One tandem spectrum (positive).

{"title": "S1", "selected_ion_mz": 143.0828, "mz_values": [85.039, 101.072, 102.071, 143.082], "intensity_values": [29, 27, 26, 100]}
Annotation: Best ion formula, uncertain: C6H11N2O2+. RT 9.3 min.

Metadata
Sample origin: Homo sapiens
MS platform: maXis
Preparation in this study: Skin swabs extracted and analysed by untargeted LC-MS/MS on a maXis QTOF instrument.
Clinical group: psoriasis
Material: skin swab
Dataset: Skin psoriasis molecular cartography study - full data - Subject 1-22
